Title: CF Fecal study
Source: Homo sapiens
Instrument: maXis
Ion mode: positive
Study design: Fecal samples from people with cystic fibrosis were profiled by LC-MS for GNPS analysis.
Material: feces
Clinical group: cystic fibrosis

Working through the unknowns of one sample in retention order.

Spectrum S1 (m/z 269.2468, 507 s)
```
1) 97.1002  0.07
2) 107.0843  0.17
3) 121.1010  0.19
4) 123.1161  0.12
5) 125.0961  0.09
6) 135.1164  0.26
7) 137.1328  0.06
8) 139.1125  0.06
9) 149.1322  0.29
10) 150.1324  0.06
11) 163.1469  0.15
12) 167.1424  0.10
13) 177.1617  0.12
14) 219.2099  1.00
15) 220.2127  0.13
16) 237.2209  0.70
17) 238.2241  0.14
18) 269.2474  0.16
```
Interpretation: The ion is C17H33O2+. Likely class: Fatty Acyls. (p = 1.00).
Fragment ions: 97.1002 C7H13+ loss of C10H20O2; 107.0843 C8H11+ loss of C9H22O2; 121.1010 C9H13+ loss of C8H20O2; 123.1161 C9H15+ loss of C8H18O2; 125.0961 C8H13O+ loss of C9H20O; 135.1164 C10H15+ loss of C7H18O2; 137.1328 C10H17+ loss of C7H16O2; 139.1125 C9H15O+ loss of C8H18O; 167.1424 C11H19O+ loss of C6H14O; 219.2099 C16H27+ loss of CH6O2; 237.2209 C16H29O+ loss of CH4O; 269.2474 C17H33O2+ precursor

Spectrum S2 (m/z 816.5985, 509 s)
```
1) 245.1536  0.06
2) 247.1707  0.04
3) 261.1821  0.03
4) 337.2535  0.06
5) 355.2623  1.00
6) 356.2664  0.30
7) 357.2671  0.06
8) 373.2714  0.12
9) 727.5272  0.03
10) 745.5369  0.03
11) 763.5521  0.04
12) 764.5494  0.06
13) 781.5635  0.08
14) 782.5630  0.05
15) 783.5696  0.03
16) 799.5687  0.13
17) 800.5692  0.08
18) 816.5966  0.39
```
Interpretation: C48H82NO9+; most likely C48H78O9 as [M+NH4]+. No structure assigned. (p = 0.71).
Fragment ions: 245.1536 C16H21O2+; 337.2535 C24H33O+; 355.2623 C24H35O2+; 373.2714 C24H37O3+; 763.5521 C48H75O7+ loss of 2 H2O + NH3; 764.5494 C47H74NO7+ loss of CH8O2; 781.5635 C48H77O8+ loss of H2O + NH3; 799.5687 C48H79O9+ loss of NH3; 800.5692 C47H78NO9+ loss of CH4; 816.5966 C48H82NO9+ precursor
Chance of each structure for C48H78O9 [M+NH4]+: CC(CCC(=O)OC1CCC2(C)C(C1)CC(O)C1C2CC(O)C2(C)C(C(C)CCC(=O)O)CCC12)C1CCC2C3C(O)CC4CC(O)CCC4(C)C3CC(O)C12C (0.37); CC(CCC(=O)OC(=O)CCC(C)C1CCC2C3C(O)CC4CC(O)CCC4(C)C3CC(O)C12C)C1CCC2C3C(O)CC4CC(O)CCC4(C)C3CC(O)C12C (0.09); CC(CCC(=O)O)C1CCC2C3C(O)CC4CCCC(C5CC(O)CC6CC(O)C7C8CCC(C(C)CCC(=O)O)C8(C)C(O)CC7C65C)C4(C)C3CC(O)C12C (0.06); other (0.48)

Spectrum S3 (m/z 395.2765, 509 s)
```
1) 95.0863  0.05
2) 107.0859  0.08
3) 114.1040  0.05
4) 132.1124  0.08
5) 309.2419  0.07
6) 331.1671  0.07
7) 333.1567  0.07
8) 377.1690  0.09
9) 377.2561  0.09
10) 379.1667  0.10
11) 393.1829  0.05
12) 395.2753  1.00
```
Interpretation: Tentative composition C21H40NaO5+. This scan alone may not settle the call.

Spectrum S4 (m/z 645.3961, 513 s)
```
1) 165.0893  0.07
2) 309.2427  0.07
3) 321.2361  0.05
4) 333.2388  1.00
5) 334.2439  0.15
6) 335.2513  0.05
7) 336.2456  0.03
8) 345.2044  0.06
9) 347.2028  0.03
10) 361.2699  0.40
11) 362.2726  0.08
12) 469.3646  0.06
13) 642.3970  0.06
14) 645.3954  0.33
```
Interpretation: C35H58NaO9+; most likely C35H58O9 as [M+Na]+. No structure assigned. Likely class: Prenol lipids. This ion alone may not settle the call. (p = 0.84).
Fragment ions: 165.0893 C8H14NaO2+; 309.2427 C19H33O3+; 333.2388 C19H34NaO3+; 361.2699 C21H38NaO3+; 469.3646 C29H50NaO3+ loss of C6H8O6; 645.3954 C35H58NaO9+ precursor

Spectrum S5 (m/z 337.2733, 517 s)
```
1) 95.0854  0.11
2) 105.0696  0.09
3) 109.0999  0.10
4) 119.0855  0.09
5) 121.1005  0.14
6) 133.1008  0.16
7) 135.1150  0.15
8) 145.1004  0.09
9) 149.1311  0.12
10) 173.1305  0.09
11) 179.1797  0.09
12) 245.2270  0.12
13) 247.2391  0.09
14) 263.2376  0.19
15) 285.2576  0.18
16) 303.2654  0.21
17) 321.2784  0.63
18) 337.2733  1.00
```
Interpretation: The ion is C21H37O3+.

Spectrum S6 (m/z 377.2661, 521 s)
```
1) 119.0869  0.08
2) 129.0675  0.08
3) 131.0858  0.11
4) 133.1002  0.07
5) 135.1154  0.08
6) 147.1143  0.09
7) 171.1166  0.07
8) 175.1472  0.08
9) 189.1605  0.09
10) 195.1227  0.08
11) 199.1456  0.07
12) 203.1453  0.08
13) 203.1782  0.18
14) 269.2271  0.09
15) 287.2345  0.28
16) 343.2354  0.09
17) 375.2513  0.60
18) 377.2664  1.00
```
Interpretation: Tentative composition C21H38NaO4+. This scan alone may not settle the call. (p = 0.70).
Fragment ions: 131.0858 C10H11+; 133.1002 C10H13+; 171.1166 C13H15+; 175.1472 C13H19+; 269.2271 C20H29+ loss of CH9NaO4; 377.2664 C21H38NaO4+ precursor

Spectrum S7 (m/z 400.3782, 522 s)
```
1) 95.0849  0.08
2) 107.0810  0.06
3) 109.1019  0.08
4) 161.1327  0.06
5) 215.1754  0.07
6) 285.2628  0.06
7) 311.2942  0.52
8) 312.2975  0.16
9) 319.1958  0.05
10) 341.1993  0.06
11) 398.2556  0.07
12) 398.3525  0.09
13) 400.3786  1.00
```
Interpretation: Tentative composition C24H50NO3+. (p = 0.83).
Fragment ions: 95.0849 C7H11+; 109.1019 C8H13+; 161.1327 C12H17+; 311.2942 C20H39O2+ loss of C4H11NO; 400.3786 C24H50NO3+ precursor

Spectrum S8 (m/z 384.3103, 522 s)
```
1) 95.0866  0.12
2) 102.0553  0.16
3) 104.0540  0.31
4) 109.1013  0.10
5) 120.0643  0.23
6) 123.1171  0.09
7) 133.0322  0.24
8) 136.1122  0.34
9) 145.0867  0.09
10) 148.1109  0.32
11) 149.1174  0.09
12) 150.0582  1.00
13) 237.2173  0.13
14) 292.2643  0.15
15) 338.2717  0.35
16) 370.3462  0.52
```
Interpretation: Tentative composition C22H42NO4+.

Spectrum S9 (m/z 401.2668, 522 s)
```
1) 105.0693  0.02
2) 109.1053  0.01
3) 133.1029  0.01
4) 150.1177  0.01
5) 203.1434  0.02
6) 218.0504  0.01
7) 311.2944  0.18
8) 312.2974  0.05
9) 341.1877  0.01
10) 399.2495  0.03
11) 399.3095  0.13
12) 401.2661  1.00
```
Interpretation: Tentative composition C23H38NaO4+. This scan alone may not settle the call.

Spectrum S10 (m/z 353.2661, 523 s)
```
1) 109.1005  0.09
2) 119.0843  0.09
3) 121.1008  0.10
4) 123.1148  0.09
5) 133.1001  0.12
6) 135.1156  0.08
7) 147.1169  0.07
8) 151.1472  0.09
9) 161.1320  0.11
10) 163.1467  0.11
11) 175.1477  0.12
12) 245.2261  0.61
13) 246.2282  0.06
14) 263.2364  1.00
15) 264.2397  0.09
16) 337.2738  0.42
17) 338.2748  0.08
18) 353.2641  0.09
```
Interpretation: Tentative composition C19H38NaO4+. This scan alone may not settle the call. (p = 0.70).
Fragment ions: 109.1005 C8H13+; 119.0843 C9H11+; 121.1008 C9H13+; 133.1001 C10H13+; 135.1156 C10H15+; 147.1169 C11H15+; 151.1472 C11H19+; 161.1320 C12H17+ loss of C7H21NaO4; 163.1467 C12H19+ loss of C7H19NaO4; 175.1477 C13H19+ loss of C6H19NaO4; 245.2261 C18H29+ loss of CH9NaO4; 263.2364 C18H31O+ loss of CH7NaO3; 353.2641 C19H38NaO4+ precursor

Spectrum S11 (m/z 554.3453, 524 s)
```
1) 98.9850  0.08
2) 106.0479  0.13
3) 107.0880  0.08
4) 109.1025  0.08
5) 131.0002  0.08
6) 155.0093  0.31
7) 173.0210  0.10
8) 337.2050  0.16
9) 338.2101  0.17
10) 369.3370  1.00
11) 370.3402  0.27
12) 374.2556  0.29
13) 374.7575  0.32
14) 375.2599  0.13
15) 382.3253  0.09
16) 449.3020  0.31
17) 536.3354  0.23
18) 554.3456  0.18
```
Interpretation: A weak lead: LPS 20:0, C26H52NO9P, [M+H]+. (p = 0.59).
Fragment ions: 98.9850 H4O4P+; 155.0093 C3H8O5P+; 173.0210 C3H10O6P+; 338.2101 C15H33NO5P+; 369.3370 C23H45O3+ loss of C3H8NO6P; 374.2556 C19H36NO6+ loss of C7H17O3P; 449.3020 C23H46O6P+ loss of C3H7NO3; 536.3354 C26H51NO8P+ loss of H2O; 554.3456 C26H53NO9P+ precursor

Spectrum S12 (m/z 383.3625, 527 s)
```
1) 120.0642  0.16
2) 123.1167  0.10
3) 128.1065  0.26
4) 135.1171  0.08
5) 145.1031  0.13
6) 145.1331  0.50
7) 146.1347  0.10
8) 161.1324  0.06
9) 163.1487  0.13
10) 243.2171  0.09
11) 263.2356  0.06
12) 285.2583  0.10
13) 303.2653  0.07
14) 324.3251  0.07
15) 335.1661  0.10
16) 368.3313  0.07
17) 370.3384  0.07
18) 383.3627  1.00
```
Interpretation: C23H47N2O2+; most likely C23H46N2O2 as [M+H]+. No structure assigned. This scan alone may not settle the call. (p = 0.89).
Fragment ions: 123.1167 C9H15+; 128.1065 C7H14NO+; 135.1171 C10H15+; 145.1331 C7H17N2O+; 161.1324 C12H17+; 163.1487 C12H19+; 324.3251 C21H42NO+ loss of C2H5NO; 383.3627 C23H47N2O2+ precursor
Chance of each structure for C23H46N2O2 [M+H]+: CCCCCCCCCCCCCCCC(=O)NCCCCCNC(C)=O (in silico) (0.15); other (0.85)

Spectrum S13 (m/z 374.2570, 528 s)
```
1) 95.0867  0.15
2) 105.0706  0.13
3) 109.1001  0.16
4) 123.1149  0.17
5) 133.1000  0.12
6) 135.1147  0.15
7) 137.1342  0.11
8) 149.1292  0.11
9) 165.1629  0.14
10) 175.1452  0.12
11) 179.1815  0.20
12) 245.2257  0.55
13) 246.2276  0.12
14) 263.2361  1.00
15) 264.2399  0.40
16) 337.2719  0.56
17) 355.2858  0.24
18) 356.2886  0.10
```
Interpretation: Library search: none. No confident formula. Fragments with one fitting formula: 165.1629 C12H21+, 105.0706 C8H9+.

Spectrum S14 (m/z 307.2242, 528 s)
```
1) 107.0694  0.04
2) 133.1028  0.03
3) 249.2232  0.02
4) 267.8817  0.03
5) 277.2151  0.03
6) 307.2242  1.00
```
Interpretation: The ion is C17H32NaO3+. This ion alone may not settle the call.

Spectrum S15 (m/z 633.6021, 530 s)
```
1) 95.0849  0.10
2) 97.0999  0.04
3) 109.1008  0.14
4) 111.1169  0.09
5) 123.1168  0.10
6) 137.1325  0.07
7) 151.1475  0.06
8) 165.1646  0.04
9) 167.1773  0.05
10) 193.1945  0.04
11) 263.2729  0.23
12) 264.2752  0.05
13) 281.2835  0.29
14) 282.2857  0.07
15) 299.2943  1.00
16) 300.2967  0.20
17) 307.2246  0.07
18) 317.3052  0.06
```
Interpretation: Tentative composition C38H81O6+. This ion alone may not settle the call. (p = 0.89).
Fragment ions: 95.0849 C7H11+; 97.0999 C7H13+; 109.1008 C8H13+; 111.1169 C8H15+; 123.1168 C9H15+; 137.1325 C10H17+; 151.1475 C11H19+; 263.2729 C19H35+; 281.2835 C19H37O+; 299.2943 C19H39O2+; 317.3052 C19H41O3+

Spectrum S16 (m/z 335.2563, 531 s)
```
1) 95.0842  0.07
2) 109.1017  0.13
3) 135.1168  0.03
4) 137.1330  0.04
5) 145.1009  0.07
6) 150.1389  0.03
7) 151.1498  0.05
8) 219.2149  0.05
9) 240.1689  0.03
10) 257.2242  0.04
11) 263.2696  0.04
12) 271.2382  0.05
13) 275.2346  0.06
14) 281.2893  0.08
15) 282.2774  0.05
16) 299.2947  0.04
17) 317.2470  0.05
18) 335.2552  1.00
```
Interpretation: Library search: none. No confident formula. Precursor loses C2H4O2 to 275.2346, CH2O2 + H2O to 271.2382. Fragments with one fitting formula: 145.1009 C11H13+, 137.1330 C10H17+, 135.1168 C10H15+, 109.1017 C8H13+.

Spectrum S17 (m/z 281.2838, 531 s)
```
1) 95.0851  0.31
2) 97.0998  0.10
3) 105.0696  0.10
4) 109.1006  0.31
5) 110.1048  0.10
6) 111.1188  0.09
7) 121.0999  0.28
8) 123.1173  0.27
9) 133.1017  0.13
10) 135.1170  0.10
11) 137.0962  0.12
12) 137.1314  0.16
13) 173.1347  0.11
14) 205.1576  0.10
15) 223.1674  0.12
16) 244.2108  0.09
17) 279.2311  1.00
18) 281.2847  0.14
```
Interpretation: The ion is C19H37O+. This scan alone may not settle the call.

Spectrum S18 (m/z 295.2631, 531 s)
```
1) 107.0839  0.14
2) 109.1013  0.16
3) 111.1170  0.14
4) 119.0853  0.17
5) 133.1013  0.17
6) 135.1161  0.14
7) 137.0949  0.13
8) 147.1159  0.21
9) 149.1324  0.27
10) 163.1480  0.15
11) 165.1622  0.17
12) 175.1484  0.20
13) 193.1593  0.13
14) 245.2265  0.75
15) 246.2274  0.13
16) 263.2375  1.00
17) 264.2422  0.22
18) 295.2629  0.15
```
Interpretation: C19H35O2+; most likely C19H34O2 as [M+H]+. No structure assigned. Likely class: Fatty Acyls. (p = 0.70).
Fragment ions: 109.1013 C8H13+ loss of C11H22O2; 111.1170 C8H15+ loss of C11H20O2; 119.0853 C9H11+ loss of C10H24O2; 133.1013 C10H13+ loss of C9H22O2; 135.1161 C10H15+ loss of C9H20O2; 137.0949 C9H13O+ loss of C10H22O; 147.1159 C11H15+ loss of C8H20O2; 149.1324 C11H17+ loss of C8H18O2; 163.1480 C12H19+ loss of C7H16O2; 193.1593 C13H21O+ loss of C6H14O; 245.2265 C18H29+ loss of CH6O2; 263.2375 C18H31O+ loss of CH4O; 295.2629 C19H35O2+ precursor

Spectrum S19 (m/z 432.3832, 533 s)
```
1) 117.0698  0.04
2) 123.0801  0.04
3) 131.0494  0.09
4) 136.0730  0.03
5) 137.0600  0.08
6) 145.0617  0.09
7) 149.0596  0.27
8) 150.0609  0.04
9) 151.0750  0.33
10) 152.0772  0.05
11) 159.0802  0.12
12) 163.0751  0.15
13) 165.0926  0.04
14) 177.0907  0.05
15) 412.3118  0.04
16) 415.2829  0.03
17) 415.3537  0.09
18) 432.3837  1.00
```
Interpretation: Tentative composition C28H50NO2+. Likely class: Carboxylic acids and derivatives. (p = 0.82).
Fragment ions: 117.0698 C9H9+; 123.0801 C8H11O+; 131.0494 C9H7O+; 137.0600 C8H9O2+; 149.0596 C9H9O2+; 151.0750 C9H11O2+; 159.0802 C11H11O+; 163.0751 C10H11O2+; 177.0907 C11H13O2+; 415.3537 C28H47O2+ loss of NH3; 432.3837 C28H50NO2+ precursor

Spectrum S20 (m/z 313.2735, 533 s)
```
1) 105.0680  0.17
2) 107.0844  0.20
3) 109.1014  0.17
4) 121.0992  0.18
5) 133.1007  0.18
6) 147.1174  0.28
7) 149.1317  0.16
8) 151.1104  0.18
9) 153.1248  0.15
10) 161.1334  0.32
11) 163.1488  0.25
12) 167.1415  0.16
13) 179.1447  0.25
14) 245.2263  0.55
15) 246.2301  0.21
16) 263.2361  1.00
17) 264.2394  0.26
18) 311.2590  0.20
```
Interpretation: A weak lead: FA 18:1;O methyl ester, C19H36O3, [M+H]+. (p = 0.64).
Fragment ions: 107.0844 C8H11+; 109.1014 C8H13+; 133.1007 C10H13+ loss of C9H24O3; 147.1174 C11H15+ loss of C8H22O3; 149.1317 C11H17+ loss of C8H20O3; 151.1104 C10H15O+ loss of C9H22O2; 163.1488 C12H19+ loss of C7H18O3; 245.2263 C18H29+ loss of CH8O3; 263.2361 C18H31O+ loss of CH6O2

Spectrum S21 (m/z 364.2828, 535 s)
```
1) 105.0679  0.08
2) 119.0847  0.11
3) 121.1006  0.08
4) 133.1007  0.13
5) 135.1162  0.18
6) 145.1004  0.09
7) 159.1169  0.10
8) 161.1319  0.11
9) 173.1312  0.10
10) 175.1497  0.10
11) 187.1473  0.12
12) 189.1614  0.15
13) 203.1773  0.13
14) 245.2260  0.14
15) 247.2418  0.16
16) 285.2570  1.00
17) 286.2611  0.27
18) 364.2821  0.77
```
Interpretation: Tentative composition C20H39NNaO3+. This ion alone may not settle the call. (p = 0.85).
Fragment ions: 119.0847 C9H11+; 121.1006 C9H13+; 133.1007 C10H13+; 135.1162 C10H15+; 145.1004 C11H13+; 159.1169 C12H15+; 161.1319 C12H17+; 173.1312 C13H17+ loss of C7H22NNaO3; 187.1473 C14H19+ loss of C6H20NNaO3; 245.2260 C18H29+ loss of C2H10NNaO3; 247.2418 C18H31+ loss of C2H8NNaO3; 364.2821 C20H39NNaO3+ precursor

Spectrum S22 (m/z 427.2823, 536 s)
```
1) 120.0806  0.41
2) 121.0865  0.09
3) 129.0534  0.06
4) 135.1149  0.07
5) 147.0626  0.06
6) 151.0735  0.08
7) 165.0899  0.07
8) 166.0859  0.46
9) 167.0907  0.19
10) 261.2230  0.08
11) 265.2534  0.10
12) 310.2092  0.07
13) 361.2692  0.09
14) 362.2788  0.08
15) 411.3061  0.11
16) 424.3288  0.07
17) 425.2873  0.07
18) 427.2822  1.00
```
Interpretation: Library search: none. No confident formula. Fragments with one fitting formula: 120.0806 C8H10N+. Commonly read as 120.0806 (phenylalanine immonium), though other structures fit.

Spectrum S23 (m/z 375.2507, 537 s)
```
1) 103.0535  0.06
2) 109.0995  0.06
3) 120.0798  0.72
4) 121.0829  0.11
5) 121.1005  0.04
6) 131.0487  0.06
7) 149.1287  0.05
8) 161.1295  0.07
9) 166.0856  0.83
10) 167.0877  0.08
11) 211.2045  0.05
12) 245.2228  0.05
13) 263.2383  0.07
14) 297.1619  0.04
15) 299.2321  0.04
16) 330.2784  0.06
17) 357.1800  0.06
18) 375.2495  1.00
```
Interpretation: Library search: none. No confident formula. Fragments with one fitting formula: 121.1005 C9H13+, 103.0535 C8H7+.

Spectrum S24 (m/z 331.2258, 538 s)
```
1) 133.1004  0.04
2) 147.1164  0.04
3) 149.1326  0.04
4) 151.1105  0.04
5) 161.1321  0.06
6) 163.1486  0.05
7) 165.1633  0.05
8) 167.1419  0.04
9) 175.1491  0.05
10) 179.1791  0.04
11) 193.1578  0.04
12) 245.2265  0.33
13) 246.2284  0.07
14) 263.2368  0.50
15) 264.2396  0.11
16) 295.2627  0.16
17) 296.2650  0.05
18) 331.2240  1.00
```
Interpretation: Tentative composition C19H32NaO3+. This ion alone may not settle the call. (p = 0.68).
Fragment ions: 133.1004 C10H13+ loss of C9H19NaO3; 147.1164 C11H15+ loss of C8H17NaO3; 149.1326 C11H17+ loss of C8H15NaO3; 151.1105 C10H15O+ loss of C9H17NaO2; 161.1321 C12H17+ loss of C7H15NaO3; 163.1486 C12H19+ loss of C7H13NaO3; 165.1633 C12H21+ loss of C7H11NaO3; 167.1419 C11H19O+ loss of C8H13NaO2; 175.1491 C13H19+ loss of C6H13NaO3; 179.1791 C13H23+ loss of C6H9NaO3; 193.1578 C13H21O+ loss of C6H11NaO2; 245.2265 C18H29+ loss of CH3NaO3; 263.2368 C18H31O+ loss of CHNaO2; 331.2240 C19H32NaO3+ precursor

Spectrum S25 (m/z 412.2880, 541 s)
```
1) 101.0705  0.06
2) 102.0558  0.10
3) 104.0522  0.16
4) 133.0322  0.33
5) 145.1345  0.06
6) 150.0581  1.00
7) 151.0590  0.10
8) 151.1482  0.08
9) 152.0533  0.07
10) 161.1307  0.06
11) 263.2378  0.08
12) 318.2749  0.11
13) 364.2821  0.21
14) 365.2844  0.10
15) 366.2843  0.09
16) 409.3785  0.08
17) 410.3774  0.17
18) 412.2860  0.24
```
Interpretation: A weak lead: FA 18:2 amide of methionine, C23H41NO3S, [M+H]+. (p = 0.58).
Fragment ions: 102.0558 C4H8NO2+; 104.0522 C4H10NS+; 133.0322 C5H9O2S+; 150.0581 C5H12NO2S+; 151.1482 C11H19+; 152.0533 C8H10NS+; 263.2378 C18H31O+ loss of C5H11NO2S; 364.2821 C22H38NO3+ loss of CH4S; 366.2843 C22H40NOS+ loss of CH2O2; 412.2860 C23H42NO3S+ precursor
